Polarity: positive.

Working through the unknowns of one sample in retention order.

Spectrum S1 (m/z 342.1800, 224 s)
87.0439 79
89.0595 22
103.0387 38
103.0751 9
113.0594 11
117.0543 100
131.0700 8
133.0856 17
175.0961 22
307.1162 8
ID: By mass alone: 131.0700 C6H11O3+, 117.0543 C5H9O3+, 113.0594 C6H9O2+, 103.0751 C5H11O2+, 103.0387 C4H7O3+, 89.0595 C4H9O2+, 87.0439 C4H7O2+.

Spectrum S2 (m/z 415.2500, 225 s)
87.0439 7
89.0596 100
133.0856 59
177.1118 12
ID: By mass alone: 89.0596 C4H9O2+, 87.0439 C4H7O2+. Tentative formulas, best first: C22H39O5S+ (score 0.53, explains 86%). If right, neutral C22H38O5S, [M+H]+.

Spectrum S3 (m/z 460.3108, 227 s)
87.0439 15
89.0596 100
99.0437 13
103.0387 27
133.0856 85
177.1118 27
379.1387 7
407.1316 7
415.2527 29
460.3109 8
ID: Losses from the precursor: C2H7N to 415.2527. Peaks explained: 415.2527 C18H39O10+, 89.0596 C4H9O2+. Tentatively PEG-10EO, CCOCCOCCOCCOCCOCCOCCOCCOCCOCCO (C20H42O10, [M+NH4]+). Class: Organooxygen compounds.
Structure candidates for C20H42O10 [M+NH4]+, most likely first: PEG-10EO, CCOCCOCCOCCOCCOCCOCCOCCOCCOCCO, p=0.52; something else, p=0.48

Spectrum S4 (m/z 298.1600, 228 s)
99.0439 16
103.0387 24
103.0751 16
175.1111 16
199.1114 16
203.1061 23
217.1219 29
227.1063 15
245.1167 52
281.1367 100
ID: By mass alone: 103.0751 C5H11O2+, 103.0387 C4H7O3+, 99.0439 C5H7O2+.

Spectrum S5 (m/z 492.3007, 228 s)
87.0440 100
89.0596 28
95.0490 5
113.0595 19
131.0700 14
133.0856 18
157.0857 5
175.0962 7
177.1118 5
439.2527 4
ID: Assigned ions: 175.0962 C8H15O4+, 157.0857 C8H13O3+, 131.0700 C6H11O3+, 113.0595 C6H9O2+, 89.0596 C4H9O2+, 87.0440 C4H7O2+. Tentatively OCCOCCOCCOCCOCCOOCCOCCOCCOCCOCCO or a related isomer (C20H42O12, [M+NH4]+). Class: Organooxygen compounds.
Structure candidates for C20H42O12 [M+NH4]+, most likely first: OCCOCCOCCOCCOCCOOCCOCCOCCOCCOCCO, p=0.20; something else, p=0.80

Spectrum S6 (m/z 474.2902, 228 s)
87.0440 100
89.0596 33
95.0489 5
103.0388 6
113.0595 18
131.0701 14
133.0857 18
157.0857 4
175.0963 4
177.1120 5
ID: Fragment formulas: 131.0701 C6H11O3+, 113.0595 C6H9O2+, 89.0596 C4H9O2+, 87.0440 C4H7O2+. C20H44NO11+; most likely C20H40O11 as [M+NH4]+. No structure assigned.

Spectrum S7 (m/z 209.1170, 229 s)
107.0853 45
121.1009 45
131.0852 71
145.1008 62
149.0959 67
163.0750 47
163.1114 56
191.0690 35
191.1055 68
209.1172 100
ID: Losses from the precursor: H2O to 191.1055, CH2O2 to 163.1114, C2H6O to 163.0750, C2H4O2 to 149.0959. Assigned ions: 191.1055 C12H15O2+, 163.1114 C11H15O+, 149.0959 C10H13O+, 131.0852 C10H11+. Tentatively 12-hydroxyjasmonic acid, O=C(O)CC1CCC(=O)C1CC=CCCO or a related isomer (C12H18O4, [M+H-H2O]+).
Structure candidates for C12H18O4 [M+H-H2O]+, most likely first: 12-hydroxyjasmonic acid, O=C(O)CC1CCC(=O)C1CC=CCCO, p=0.22; 4'-hydroxyjasmonic acid, CC(O)C=CCC1C(=O)CCC1CC(=O)O, p=0.06; something else, p=0.72

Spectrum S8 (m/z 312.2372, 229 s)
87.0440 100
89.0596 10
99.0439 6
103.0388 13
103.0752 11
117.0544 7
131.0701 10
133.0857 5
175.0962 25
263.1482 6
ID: Tentative composition C14H34NO6+.

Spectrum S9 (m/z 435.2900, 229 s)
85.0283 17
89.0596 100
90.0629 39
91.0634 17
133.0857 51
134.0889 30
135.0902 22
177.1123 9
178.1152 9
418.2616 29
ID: By mass alone: 89.0596 C4H9O2+, 85.0283 C4H5O2+.

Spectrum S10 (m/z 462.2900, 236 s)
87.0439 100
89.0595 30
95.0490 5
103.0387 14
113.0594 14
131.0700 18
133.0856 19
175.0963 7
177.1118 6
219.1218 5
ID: Fragments: 131.0700 C6H11O3+, 103.0387 C4H7O3+, 89.0595 C4H9O2+, 87.0439 C4H7O2+. C19H44NO11+; most likely C19H40O11 as [M+NH4]+. No structure assigned. Class: Organooxygen compounds.
Structure candidates for C19H40O11 [M+NH4]+, most likely first: COC(O)COCCOCCOCCOCCOCCOCCOCCOCCO, p=0.18; OCCOCCOCCOCCOCCOCCOCCOCCOCCOCO, p=0.05; something else, p=0.77

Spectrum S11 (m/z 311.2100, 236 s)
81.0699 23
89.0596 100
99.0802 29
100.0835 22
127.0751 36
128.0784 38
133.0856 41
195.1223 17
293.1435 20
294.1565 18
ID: By mass alone: 99.0802 C6H11O+, 89.0596 C4H9O2+, 81.0699 C6H9+.

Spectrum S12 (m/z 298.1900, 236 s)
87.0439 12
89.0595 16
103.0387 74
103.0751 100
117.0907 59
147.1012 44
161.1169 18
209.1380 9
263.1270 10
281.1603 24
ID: By mass alone: 161.1169 C8H17O3+, 147.1012 C7H15O3+, 117.0907 C6H13O2+, 103.0751 C5H11O2+, 89.0595 C4H9O2+, 87.0439 C4H7O2+.

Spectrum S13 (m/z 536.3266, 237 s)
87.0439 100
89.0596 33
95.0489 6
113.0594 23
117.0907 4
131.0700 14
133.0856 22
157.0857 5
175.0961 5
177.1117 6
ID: Assigned ions: 177.1117 C8H17O4+, 131.0700 C6H11O3+, 113.0594 C6H9O2+, 95.0489 C6H7O+, 89.0596 C4H9O2+, 87.0439 C4H7O2+. C22H50NO13+; most likely C22H46O13 as [M+NH4]+. No structure assigned. Class: Organooxygen compounds.

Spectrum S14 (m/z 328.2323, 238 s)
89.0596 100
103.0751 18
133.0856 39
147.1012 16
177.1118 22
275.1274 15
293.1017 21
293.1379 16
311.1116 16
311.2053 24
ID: Losses from the precursor: NH3 to 311.2053. Tentatively COCCOCCOCCOCCOCCOCCOC (C14H30O7, [M+NH4]+). Class: Organooxygen compounds. This scan alone may not settle the call.
Structure candidates for C14H30O7 [M+NH4]+, most likely first: COCCOCCOCCOCCOCCOCCOC, p=0.51; something else, p=0.49

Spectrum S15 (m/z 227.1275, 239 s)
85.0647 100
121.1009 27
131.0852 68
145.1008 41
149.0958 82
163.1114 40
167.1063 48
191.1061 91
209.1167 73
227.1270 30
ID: Losses from the precursor: H2O to 209.1167, 2 H2O to 191.1061, C2H4O2 to 167.1063, CH2O2 + H2O to 163.1114. Peaks explained: 209.1167 C12H17O3+, 191.1061 C12H15O2+, 149.0958 C10H13O+, 85.0647 C5H9O+. [M+H]+ of C12H18O4, probably 12-hydroxyjasmonic acid, O=C(O)CC1CCC(=O)C1CC=CCCO. Class: Fatty Acyls.
Structure candidates for C12H18O4 [M+H]+, most likely first: 12-hydroxyjasmonic acid, O=C(O)CC1CCC(=O)C1CC=CCCO, p=0.85; 5-[2-(5-acetyloxolan-2-yl)ethyl]oxolan-2-one, CC(=O)C1CCC(CCC2CCC(=O)O2)O1, p=0.03; something else, p=0.12

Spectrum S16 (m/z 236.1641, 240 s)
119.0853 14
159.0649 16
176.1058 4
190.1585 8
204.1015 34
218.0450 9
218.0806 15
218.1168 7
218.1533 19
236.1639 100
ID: Losses from the precursor: H2O to 218.1533, CH2O2 to 190.1585. Peaks explained: 218.1533 C14H20NO+, 190.1585 C13H20N+, 119.0853 C9H11+. Tentative composition C14H22NO2+.

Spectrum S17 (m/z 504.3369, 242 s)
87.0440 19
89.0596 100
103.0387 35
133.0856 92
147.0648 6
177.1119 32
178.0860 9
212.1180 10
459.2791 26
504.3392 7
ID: Losses from the precursor: C2H7N to 459.2791. Assigned ions: 459.2791 C20H43O11+, 177.1119 C8H17O4+, 103.0387 C4H7O3+, 89.0596 C4H9O2+. Tentatively OCCOCCOCCOCCOCCCCOCCOCCOCCOCCOCCO or a related isomer (C22H46O11, [M+NH4]+). Class: Organooxygen compounds.
Structure candidates for C22H46O11 [M+NH4]+, most likely first: CCOCCOCCOCCOCCOCCOCCOCCOCCOCCOCCO, p=0.30; OCCOCCOCCOCCOCCCCOCCOCCOCCOCCOCCO, p=0.03; something else, p=0.67

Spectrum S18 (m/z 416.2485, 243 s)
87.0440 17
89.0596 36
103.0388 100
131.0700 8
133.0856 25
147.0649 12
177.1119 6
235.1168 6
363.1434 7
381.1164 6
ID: Peaks explained: 177.1119 C8H17O4+, 147.0649 C6H11O4+, 131.0700 C6H11O3+, 103.0388 C4H7O3+, 89.0596 C4H9O2+, 87.0440 C4H7O2+. C17H38NO10+; most likely C17H34O10 as [M+NH4]+. No structure assigned.
Structure candidates for C17H34O10 [M+NH4]+, most likely first: COC(=O)COCCOCCOCCOCCOCCOCCOCCO, p=0.37; O=C(O)CCOCCOCCOCCOCCOCCOCCOCCO, p=0.07; something else, p=0.56

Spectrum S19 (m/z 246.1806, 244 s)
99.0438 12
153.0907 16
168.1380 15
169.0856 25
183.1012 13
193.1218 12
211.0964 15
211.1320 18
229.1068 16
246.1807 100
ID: Tentative composition C11H24N3O3+. This scan alone may not settle the call.

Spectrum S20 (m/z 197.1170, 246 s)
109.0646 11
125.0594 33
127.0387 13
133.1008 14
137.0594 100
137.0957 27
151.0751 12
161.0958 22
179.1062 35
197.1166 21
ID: Losses from the precursor: H2O to 179.1062, 2 H2O to 161.0958, C2H6O to 151.0751, C2H4O2 to 137.0957. Assigned ions: 179.1062 C11H15O2+, 161.0958 C11H13O+, 137.0957 C9H13O+, 137.0594 C8H9O2+, 127.0387 C6H7O3+, 125.0594 C7H9O2+. Tentatively Loliolide, CC1(C)CC(O)CC2(C)OC(=O)C=C12 (C11H16O3, [M+H]+).
Structure candidates for C11H16O3 [M+H]+, most likely first: Loliolide, CC1(C)CC(O)CC2(C)OC(=O)C=C12, p=0.60; something else, p=0.40

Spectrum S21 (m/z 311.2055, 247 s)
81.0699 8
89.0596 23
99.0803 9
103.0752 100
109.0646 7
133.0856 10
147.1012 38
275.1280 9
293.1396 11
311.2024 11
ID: Assigned ions: 147.1012 C7H15O3+, 103.0752 C5H11O2+, 89.0596 C4H9O2+. C14H31O7+; most likely C14H30O7 as [M+H]+. No structure assigned.
Structure candidates for C14H30O7 [M+H]+, most likely first: COCCOCCOCCOCCOCCOCCOC, p=0.36; something else, p=0.64

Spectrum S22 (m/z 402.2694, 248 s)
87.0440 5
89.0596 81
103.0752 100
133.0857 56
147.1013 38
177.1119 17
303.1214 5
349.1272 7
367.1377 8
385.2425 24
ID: Losses from the precursor: NH3 to 385.2425. Fragment formulas: 385.2425 C17H37O9+, 177.1119 C8H17O4+, 147.1013 C7H15O3+, 103.0752 C5H11O2+, 89.0596 C4H9O2+, 87.0440 C4H7O2+. [M+NH4]+ of C17H36O9, probably COCCOCCOCCOCCOCCOCCOCCOCCO. Class: Organooxygen compounds.
Structure candidates for C17H36O9 [M+NH4]+, most likely first: COCCOCCOCCOCCOCCOCCOCCOCCO, p=0.75; something else, p=0.25

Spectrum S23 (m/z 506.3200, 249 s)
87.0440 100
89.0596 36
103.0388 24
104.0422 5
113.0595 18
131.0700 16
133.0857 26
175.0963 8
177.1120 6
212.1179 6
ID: By mass alone: 131.0700 C6H11O3+, 113.0595 C6H9O2+, 103.0388 C4H7O3+, 89.0596 C4H9O2+, 87.0440 C4H7O2+.

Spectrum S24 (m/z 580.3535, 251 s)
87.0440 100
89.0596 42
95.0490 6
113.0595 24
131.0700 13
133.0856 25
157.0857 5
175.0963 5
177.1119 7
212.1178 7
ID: Fragments: 177.1119 C8H17O4+, 131.0700 C6H11O3+, 113.0595 C6H9O2+, 95.0490 C6H7O+, 89.0596 C4H9O2+, 87.0440 C4H7O2+. Tentative composition C24H54NO14+. Class: Organooxygen compounds.
Structure candidates for C24H50O14 [M+NH4]+, most likely first: OCCOCCOCCOCCOCCOCCOCCOCCOCCOCCOCCOCCOO, p=0.20; OCCOCCOCCOCCOCCOCCOOCCOCCOCCOCCOCCOCCO, p=0.04; something else, p=0.76

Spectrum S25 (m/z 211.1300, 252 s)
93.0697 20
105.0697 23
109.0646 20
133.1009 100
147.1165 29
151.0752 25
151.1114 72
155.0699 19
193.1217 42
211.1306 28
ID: By mass alone: 151.0752 C9H11O2+.

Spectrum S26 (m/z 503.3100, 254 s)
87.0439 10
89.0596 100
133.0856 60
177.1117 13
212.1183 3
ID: By mass alone: 89.0596 C4H9O2+, 87.0439 C4H7O2+. Tentative formulas, best first: C28H43N2O6+ (score 0.30, explains 90%).

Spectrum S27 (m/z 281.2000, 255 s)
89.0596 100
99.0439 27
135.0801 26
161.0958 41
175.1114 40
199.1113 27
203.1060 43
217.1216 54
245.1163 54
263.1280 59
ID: By mass alone: 89.0596 C4H9O2+.

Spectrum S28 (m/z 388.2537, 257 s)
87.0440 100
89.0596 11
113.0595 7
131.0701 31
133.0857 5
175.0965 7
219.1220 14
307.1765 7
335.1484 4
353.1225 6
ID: Fragments: 131.0701 C6H11O3+, 87.0440 C4H7O2+. Tentatively Octaethylene glycol, OCCOCCOCCOCCOCCOCCOCCOCCO (C16H34O9, [M+NH4]+).
Structure candidates for C16H34O9 [M+NH4]+, most likely first: Octaethylene glycol, OCCOCCOCCOCCOCCOCCOCCOCCO, p=0.55; something else, p=0.45

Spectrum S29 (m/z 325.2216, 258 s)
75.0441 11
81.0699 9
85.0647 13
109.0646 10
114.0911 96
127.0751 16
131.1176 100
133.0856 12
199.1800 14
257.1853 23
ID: Tentative composition C15H33O7+. This scan alone may not settle the call. Some main peaks are unassigned, so the spectrum may be mixed.

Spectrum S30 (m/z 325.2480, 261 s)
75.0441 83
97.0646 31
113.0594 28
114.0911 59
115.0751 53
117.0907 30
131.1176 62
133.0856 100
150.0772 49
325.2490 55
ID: Tentative composition C18H33N2O3+. This scan alone may not settle the call.
